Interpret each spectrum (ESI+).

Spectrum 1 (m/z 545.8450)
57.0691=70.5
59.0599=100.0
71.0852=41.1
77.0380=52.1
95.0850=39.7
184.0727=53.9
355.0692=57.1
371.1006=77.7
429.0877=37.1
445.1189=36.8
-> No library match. No confident formula. Fragments with one fitting formula: 71.0852 C5H11+. Elutes at 17.2 min.

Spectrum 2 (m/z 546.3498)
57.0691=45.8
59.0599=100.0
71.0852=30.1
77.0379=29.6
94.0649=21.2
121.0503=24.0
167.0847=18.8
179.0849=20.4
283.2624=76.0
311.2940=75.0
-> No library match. No confident formula. Fragments with one fitting formula: 94.0649 C6H8N+, 71.0852 C5H11+. Elutes at 17.2 min.

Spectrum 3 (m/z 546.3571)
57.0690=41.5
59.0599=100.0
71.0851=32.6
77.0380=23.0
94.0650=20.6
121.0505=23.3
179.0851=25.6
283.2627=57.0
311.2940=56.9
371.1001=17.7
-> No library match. No confident formula. Fragments with one fitting formula: 94.0650 C6H8N+, 71.0851 C5H11+. Elutes at 17.2 min.

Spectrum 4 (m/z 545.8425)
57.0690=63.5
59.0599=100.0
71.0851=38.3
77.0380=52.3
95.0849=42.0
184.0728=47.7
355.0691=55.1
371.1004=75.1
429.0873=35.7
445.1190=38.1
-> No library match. No confident formula. Fragments with one fitting formula: 71.0851 C5H11+. Elutes at 17.3 min.

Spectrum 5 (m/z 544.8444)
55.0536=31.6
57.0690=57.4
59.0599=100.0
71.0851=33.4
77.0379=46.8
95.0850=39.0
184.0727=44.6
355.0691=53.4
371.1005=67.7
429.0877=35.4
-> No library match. No confident formula. Elutes at 17.3 min.

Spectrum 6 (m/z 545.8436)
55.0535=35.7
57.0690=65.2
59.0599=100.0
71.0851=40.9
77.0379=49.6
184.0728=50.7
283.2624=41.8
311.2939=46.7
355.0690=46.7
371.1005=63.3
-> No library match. No confident formula. Elutes at 17.2 min.

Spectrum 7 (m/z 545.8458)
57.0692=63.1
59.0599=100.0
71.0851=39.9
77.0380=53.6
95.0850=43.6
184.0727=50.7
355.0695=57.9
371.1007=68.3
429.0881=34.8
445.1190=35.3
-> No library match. No confident formula. Fragments with one fitting formula: 71.0851 C5H11+. Elutes at 17.2 min.

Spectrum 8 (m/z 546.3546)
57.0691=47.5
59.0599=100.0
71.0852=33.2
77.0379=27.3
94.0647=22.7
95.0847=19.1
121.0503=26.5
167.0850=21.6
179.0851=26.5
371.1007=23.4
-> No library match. No confident formula. Fragments with one fitting formula: 94.0647 C6H8N+, 71.0852 C5H11+. Elutes at 17.3 min.

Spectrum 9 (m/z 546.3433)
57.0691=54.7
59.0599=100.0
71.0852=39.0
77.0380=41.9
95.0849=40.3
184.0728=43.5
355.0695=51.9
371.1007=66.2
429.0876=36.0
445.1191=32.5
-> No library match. No confident formula. Fragments with one fitting formula: 71.0852 C5H11+, 59.0599 C2H7N2+. Elutes at 17.3 min.

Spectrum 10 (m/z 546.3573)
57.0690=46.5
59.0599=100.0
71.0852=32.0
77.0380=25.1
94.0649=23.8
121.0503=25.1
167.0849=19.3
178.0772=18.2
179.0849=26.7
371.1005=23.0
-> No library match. No confident formula. Fragments with one fitting formula: 94.0649 C6H8N+, 71.0852 C5H11+. Elutes at 17.3 min.

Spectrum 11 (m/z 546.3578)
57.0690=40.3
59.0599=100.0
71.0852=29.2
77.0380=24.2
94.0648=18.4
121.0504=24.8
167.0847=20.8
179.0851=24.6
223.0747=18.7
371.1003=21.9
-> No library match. No confident formula. Fragments with one fitting formula: 94.0648 C6H8N+, 71.0852 C5H11+. Elutes at 17.3 min.

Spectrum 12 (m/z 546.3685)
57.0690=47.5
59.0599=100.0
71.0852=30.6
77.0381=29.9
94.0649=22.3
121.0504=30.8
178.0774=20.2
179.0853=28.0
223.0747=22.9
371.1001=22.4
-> Ion formula probably C25H56NO9S+. The call may need more than this one scan. Elutes at 17.3 min.
Peaks: 57.0690 C4H9+; 71.0852 C5H11+; 77.0381 C6H5+; 178.0774 C14H10+•; 179.0853 C14H11+

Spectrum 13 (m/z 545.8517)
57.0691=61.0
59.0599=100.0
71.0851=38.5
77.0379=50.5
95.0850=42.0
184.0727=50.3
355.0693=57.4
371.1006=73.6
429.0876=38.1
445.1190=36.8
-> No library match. No confident formula. Fragments with one fitting formula: 71.0851 C5H11+. Elutes at 17.3 min.

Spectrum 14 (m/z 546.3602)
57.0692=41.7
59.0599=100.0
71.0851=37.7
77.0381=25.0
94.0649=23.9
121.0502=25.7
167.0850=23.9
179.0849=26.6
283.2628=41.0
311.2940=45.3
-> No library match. No confident formula. Fragments with one fitting formula: 94.0649 C6H8N+, 71.0851 C5H11+. Elutes at 17.2 min.

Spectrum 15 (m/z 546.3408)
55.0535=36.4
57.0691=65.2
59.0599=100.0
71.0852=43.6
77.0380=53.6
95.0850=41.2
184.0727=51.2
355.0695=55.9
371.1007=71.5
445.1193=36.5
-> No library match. No confident formula. Fragments with one fitting formula: 71.0852 C5H11+. Elutes at 17.2 min.

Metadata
Organism listed for the study: Water
Sample: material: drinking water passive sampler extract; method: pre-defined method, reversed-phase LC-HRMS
Keywords: Network
